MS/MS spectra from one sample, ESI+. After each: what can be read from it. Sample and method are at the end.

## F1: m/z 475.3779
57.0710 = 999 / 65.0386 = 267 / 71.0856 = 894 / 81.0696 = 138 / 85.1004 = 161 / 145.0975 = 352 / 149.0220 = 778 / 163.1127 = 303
The ion is C30H51O4+. This scan alone may not settle the call. tR 10.6 min.

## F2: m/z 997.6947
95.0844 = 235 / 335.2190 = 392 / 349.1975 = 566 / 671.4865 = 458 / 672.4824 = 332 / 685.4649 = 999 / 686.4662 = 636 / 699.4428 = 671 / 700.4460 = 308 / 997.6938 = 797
Likely formula C57H98O12 ([M+Na]+, ion C57H98NaO12+). tR 10.4 min.
Peak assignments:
  997.6938: precursor
  672.4824: C37H68O10+•
  349.1975: C18H30NaO5+
  335.2190: C18H32NaO4+

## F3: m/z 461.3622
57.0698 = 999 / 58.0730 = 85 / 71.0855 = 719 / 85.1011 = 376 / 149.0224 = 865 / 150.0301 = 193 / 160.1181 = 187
Tentatively CC(C)CCCCCCCCOC(=O)c1ccccc1C(=O)OCCCCCCCC(C)C or a related isomer (C29H48O4, [M+H]+). tR 10.4 min.
Peak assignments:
  150.0301: C8H6O3+•
  149.0224: C8H5O3+
  85.1011: C6H13+
  71.0855: C5H11+
  57.0698: C4H9+
Possible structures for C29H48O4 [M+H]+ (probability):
  16% CC(C)CCCCCCCCOC(=O)c1ccccc1C(=O)OCCCCCCCC(C)C
  8% 1-O-decyl 2-O-undecyl benzene-1,2-dicarboxylate, CCCCCCCCCCCOC(=O)c1ccccc1C(=O)OCCCCCCCCCC
  5% CC(C)CCCCCCCCCCOC(=O)c1ccccc1C(=O)OCCCCCC(C)C
  4% 1-O-decyl 2-O-(9-methyldecyl) benzene-1,2-dicarboxylate, CCCCCCCCCCOC(=O)c1ccccc1C(=O)OCCCCCCCCC(C)C
  3% 2-O-(8-methylnonyl) 1-O-undecyl benzene-1,2-dicarboxylate, CCCCCCCCCCCOC(=O)c1ccccc1C(=O)OCCCCCCCC(C)C
  64% other

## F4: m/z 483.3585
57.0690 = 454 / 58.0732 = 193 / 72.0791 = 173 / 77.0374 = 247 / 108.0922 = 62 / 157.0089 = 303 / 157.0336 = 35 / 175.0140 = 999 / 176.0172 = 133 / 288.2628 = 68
The ion is C28H52O4P+. This scan alone may not settle the call. tR 10.6 min.

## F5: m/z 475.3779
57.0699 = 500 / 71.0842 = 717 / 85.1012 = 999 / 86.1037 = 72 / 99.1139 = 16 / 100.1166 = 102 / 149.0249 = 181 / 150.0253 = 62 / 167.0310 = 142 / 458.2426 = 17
The ion is C30H51O4+. This scan alone may not settle the call. tR 10.5 min.
Peak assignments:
  85.1012: C6H13+
  57.0699: C4H9+

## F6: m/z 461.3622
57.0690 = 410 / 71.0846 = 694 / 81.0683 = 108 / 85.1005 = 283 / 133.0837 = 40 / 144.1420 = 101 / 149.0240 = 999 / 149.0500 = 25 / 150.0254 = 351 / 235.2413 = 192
Tentatively CC(C)CCCCCCCCOC(=O)c1ccccc1C(=O)OCCCCCCCC(C)C or a related isomer (C29H48O4, [M+H]+). tR 10.6 min.
Peak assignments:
  235.2413: C17H31+
  149.0240: C8H5O3+
  85.1005: C6H13+
  71.0846: C5H11+
  57.0690: C4H9+
Possible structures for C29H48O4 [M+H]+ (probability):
  16% CC(C)CCCCCCCCOC(=O)c1ccccc1C(=O)OCCCCCCCC(C)C
  8% 1-O-decyl 2-O-undecyl benzene-1,2-dicarboxylate, CCCCCCCCCCCOC(=O)c1ccccc1C(=O)OCCCCCCCCCC
  5% CC(C)CCCCCCCCCCOC(=O)c1ccccc1C(=O)OCCCCCC(C)C
  4% 1-O-decyl 2-O-(9-methyldecyl) benzene-1,2-dicarboxylate, CCCCCCCCCCOC(=O)c1ccccc1C(=O)OCCCCCCCCC(C)C
  3% 2-O-(8-methylnonyl) 1-O-undecyl benzene-1,2-dicarboxylate, CCCCCCCCCCCOC(=O)c1ccccc1C(=O)OCCCCCCCC(C)C
  64% other

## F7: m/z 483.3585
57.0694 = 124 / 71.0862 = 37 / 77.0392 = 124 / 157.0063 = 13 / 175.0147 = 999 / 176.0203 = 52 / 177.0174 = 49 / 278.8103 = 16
The ion is C28H52O4P+. This scan alone may not settle the call. tR 10.4 min.
Peak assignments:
  175.0147: C6H8O4P+
  77.0392: C6H5+
  57.0694: C4H9+

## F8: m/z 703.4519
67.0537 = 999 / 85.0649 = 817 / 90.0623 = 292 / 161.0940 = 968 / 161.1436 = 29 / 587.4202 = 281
Likely formula C42H64O7 ([M+Na]+, ion C42H64NaO7+). This scan alone may not settle the call. tR 10.6 min.
Peak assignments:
  161.0940: C9H14NaO+
  85.0649: C5H9O+
  67.0537: C5H7+
Possible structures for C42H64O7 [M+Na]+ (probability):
  31% CCCCCCCCCCCCCCCCCC(=O)OCC(O)C1OC(c2ccc(C)c(C)c2)OC2COC(c3ccc(C)c(C)c3)OC21
  69% other

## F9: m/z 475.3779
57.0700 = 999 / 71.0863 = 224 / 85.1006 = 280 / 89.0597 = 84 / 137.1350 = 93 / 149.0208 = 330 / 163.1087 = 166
Likely formula C30H50O4 ([M+H]+, ion C30H51O4+). tR 10.5 min.
Peak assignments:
  85.1006: C6H13+
  71.0863: C5H11+
  57.0700: C4H9+
Possible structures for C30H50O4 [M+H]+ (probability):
  15% bis(9-methyldecyl) benzene-1,2-dicarboxylate, CC(C)CCCCCCCCOC(=O)c1ccccc1C(=O)OCCCCCCCCC(C)C
  7% Diundecyl phthalate, CCCCCCCCCCCOC(=O)c1ccccc1C(=O)OCCCCCCCCCCC
  5% bis(3,7,7-trimethyloctyl) benzene-1,2-dicarboxylate, CC(CCCC(C)(C)C)CCOC(=O)c1ccccc1C(=O)OCCC(C)CCCC(C)(C)C
  73% other

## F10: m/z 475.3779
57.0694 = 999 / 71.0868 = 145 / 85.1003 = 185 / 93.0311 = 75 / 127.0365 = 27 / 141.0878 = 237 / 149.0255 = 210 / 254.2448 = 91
The ion is C30H51O4+. This scan alone may not settle the call. tR 10.5 min.
Peak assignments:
  85.1003: C6H13+
  57.0694: C4H9+

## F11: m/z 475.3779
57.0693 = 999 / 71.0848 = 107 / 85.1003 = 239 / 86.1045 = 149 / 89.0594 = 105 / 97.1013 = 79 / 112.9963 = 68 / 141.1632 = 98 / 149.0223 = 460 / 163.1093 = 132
Likely formula C30H50O4 ([M+H]+, ion C30H51O4+). tR 10.5 min.
Peak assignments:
  149.0223: C8H5O3+
  141.1632: C10H21+
  97.1013: C7H13+
  85.1003: C6H13+
  71.0848: C5H11+
  57.0693: C4H9+
Possible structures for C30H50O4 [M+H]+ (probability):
  15% bis(9-methyldecyl) benzene-1,2-dicarboxylate, CC(C)CCCCCCCCOC(=O)c1ccccc1C(=O)OCCCCCCCCC(C)C
  7% Diundecyl phthalate, CCCCCCCCCCCOC(=O)c1ccccc1C(=O)OCCCCCCCCCCC
  5% bis(3,7,7-trimethyloctyl) benzene-1,2-dicarboxylate, CC(CCCC(C)(C)C)CCOC(=O)c1ccccc1C(=O)OCCC(C)CCCC(C)(C)C
  73% other

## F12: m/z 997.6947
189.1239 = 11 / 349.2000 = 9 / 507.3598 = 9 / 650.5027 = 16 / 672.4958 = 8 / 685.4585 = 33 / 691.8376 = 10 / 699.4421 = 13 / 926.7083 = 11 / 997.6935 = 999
Tentative composition C57H98NaO12+. This scan alone may not settle the call. tR 10.4 min.

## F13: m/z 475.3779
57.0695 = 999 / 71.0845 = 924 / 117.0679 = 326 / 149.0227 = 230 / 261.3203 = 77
The ion is C30H51O4+. tR 10.6 min.

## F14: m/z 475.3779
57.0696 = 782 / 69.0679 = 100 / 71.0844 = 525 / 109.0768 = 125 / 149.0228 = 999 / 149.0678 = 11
Likely formula C30H50O4 ([M+H]+, ion C30H51O4+). tR 10.6 min.
Peak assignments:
  149.0228: C8H5O3+
  57.0696: C4H9+
Possible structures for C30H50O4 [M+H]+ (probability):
  13% bis(9-methyldecyl) benzene-1,2-dicarboxylate, CC(C)CCCCCCCCOC(=O)c1ccccc1C(=O)OCCCCCCCCC(C)C
  10% Diundecyl phthalate, CCCCCCCCCCCOC(=O)c1ccccc1C(=O)OCCCCCCCCCCC
  77% other

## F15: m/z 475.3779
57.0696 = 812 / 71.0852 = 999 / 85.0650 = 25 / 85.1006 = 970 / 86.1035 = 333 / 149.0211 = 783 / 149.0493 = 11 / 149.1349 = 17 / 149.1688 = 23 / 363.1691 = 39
Likely formula C30H50O4 ([M+H]+, ion C30H51O4+). tR 10.6 min.
Peak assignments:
  85.1006: C6H13+
  71.0852: C5H11+
  57.0696: C4H9+
Possible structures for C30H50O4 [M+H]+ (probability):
  15% bis(9-methyldecyl) benzene-1,2-dicarboxylate, CC(C)CCCCCCCCOC(=O)c1ccccc1C(=O)OCCCCCCCCC(C)C
  7% Diundecyl phthalate, CCCCCCCCCCCOC(=O)c1ccccc1C(=O)OCCCCCCCCCCC
  5% bis(3,7,7-trimethyloctyl) benzene-1,2-dicarboxylate, CC(CCCC(C)(C)C)CCOC(=O)c1ccccc1C(=O)OCCC(C)CCCC(C)(C)C
  73% other

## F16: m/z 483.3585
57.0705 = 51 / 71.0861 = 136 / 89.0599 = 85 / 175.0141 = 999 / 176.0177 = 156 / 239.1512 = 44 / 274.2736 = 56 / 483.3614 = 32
The ion is C28H52O4P+. This scan alone may not settle the call. tR 10.6 min.

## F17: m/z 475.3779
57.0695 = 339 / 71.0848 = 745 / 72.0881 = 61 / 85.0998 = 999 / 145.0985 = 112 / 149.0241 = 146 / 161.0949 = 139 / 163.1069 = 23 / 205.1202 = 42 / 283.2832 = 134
The ion is C30H51O4+. This scan alone may not settle the call. tR 10.6 min.

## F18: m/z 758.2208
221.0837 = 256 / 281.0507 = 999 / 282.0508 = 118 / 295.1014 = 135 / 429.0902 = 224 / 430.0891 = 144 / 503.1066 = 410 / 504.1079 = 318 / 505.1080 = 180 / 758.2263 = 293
Reads as siloxane background ion. tR 10.5 min.

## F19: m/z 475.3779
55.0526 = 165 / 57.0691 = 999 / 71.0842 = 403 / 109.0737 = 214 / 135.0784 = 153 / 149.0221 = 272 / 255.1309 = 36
The ion is C30H51O4+. This scan alone may not settle the call. tR 10.6 min.

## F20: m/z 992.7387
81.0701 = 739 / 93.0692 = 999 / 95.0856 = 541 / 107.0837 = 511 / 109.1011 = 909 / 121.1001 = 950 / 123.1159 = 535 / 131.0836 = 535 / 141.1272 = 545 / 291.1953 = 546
Tentative composition C57H102NO12+. tR 10.4 min.
Peak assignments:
  291.1953: C18H27O3+
  141.1272: C9H17O+
  123.1159: C9H15+
  121.1001: C9H13+
  109.1011: C8H13+
  95.0856: C7H11+
  93.0692: C7H9+
  81.0701: C6H9+

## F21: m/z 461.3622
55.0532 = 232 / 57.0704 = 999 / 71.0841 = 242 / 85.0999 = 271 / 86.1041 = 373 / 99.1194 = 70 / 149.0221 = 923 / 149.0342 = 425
Likely formula C29H48O4 ([M+H]+, ion C29H49O4+). tR 10.4 min.

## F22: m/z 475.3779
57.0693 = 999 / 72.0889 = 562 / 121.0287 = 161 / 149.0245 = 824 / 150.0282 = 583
The ion is C30H51O4+. tR 10.5 min.

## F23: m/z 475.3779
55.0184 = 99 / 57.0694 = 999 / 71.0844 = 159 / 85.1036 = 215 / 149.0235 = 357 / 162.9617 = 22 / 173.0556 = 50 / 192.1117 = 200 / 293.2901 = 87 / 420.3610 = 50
Likely formula C30H50O4 ([M+H]+, ion C30H51O4+). tR 10.5 min.
Peak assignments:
  149.0235: C8H5O3+
  57.0694: C4H9+
  55.0184: C3H3O+
Possible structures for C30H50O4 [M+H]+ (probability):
  15% bis(9-methyldecyl) benzene-1,2-dicarboxylate, CC(C)CCCCCCCCOC(=O)c1ccccc1C(=O)OCCCCCCCCC(C)C
  7% Diundecyl phthalate, CCCCCCCCCCCOC(=O)c1ccccc1C(=O)OCCCCCCCCCCC
  5% bis(3,7,7-trimethyloctyl) benzene-1,2-dicarboxylate, CC(CCCC(C)(C)C)CCOC(=O)c1ccccc1C(=O)OCCC(C)CCCC(C)(C)C
  73% other

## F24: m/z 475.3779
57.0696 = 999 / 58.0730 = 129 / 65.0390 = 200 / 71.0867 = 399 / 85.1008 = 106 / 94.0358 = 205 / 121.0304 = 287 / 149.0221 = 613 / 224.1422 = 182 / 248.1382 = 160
The ion is C30H51O4+. This scan alone may not settle the call. tR 10.5 min.

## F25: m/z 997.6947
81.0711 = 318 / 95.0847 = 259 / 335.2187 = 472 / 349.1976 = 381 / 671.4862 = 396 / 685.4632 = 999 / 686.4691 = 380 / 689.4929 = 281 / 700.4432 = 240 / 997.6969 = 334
Tentative composition C57H98NaO12+. tR 10.5 min.
Peak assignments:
  997.6969: precursor
  689.4929: C39H70NaO8+
  349.1976: C18H30NaO5+
  335.2187: C18H32NaO4+
  95.0847: C7H11+

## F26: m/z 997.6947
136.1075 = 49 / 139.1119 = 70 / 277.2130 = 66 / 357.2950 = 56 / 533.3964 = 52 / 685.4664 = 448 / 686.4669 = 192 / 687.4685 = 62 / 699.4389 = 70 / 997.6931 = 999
Tentative composition C57H98NaO12+. tR 10.5 min.
Peak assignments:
  997.6931: precursor
  277.2130: C16H30NaO2+
  139.1119: C9H15O+

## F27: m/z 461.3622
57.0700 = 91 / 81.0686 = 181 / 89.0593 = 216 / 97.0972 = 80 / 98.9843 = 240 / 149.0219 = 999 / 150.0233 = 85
Tentative composition C29H49O4+. tR 10.6 min.

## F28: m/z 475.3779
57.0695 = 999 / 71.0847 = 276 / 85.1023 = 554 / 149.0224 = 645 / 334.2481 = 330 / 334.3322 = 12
Likely formula C30H50O4 ([M+H]+, ion C30H51O4+). tR 10.5 min.
Peak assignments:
  334.2481: C21H34O3+•
  149.0224: C8H5O3+
  71.0847: C5H11+
  57.0695: C4H9+
Possible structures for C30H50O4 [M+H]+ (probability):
  15% bis(9-methyldecyl) benzene-1,2-dicarboxylate, CC(C)CCCCCCCCOC(=O)c1ccccc1C(=O)OCCCCCCCCC(C)C
  7% Diundecyl phthalate, CCCCCCCCCCCOC(=O)c1ccccc1C(=O)OCCCCCCCCCCC
  5% bis(3,7,7-trimethyloctyl) benzene-1,2-dicarboxylate, CC(CCCC(C)(C)C)CCOC(=O)c1ccccc1C(=O)OCCC(C)CCCC(C)(C)C
  73% other

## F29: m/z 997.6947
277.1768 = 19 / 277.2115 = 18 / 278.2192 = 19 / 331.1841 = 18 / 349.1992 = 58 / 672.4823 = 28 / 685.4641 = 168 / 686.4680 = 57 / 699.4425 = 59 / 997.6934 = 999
Tentative composition C57H98NaO12+. tR 10.4 min.
Peak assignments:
  997.6934: precursor
  672.4823: C37H68O10+•
  277.1768: C15H26NaO3+

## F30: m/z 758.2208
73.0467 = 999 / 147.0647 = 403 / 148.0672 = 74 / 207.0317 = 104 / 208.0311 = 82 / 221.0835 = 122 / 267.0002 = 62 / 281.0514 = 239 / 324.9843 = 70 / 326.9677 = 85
Reads as siloxane background ion. tR 10.6 min.

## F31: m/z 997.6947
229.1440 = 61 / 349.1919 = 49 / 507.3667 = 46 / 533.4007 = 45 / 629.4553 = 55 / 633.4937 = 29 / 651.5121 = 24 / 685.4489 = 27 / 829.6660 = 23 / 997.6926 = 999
Tentative composition C57H98NaO12+. tR 10.4 min.
Peak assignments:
  997.6926: precursor
  633.4937: C35H69O9+
  629.4553: C40H62NaO4+
  229.1440: C12H21O4+

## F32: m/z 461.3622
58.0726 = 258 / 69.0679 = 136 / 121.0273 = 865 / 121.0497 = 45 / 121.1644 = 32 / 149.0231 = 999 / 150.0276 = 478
The ion is C29H49O4+. This scan alone may not settle the call. tR 10.6 min.

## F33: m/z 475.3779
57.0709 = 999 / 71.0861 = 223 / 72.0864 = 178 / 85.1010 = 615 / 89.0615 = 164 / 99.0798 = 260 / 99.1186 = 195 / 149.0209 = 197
The ion is C30H51O4+. This scan alone may not settle the call. tR 10.6 min.

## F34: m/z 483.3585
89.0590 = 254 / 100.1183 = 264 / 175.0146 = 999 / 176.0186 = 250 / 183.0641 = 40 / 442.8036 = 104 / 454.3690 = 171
The ion is C28H52O4P+. This scan alone may not settle the call. tR 10.6 min.

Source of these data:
Organism: Tunicata
MS platform: 6545 Q-TOF LC/MS
Preparation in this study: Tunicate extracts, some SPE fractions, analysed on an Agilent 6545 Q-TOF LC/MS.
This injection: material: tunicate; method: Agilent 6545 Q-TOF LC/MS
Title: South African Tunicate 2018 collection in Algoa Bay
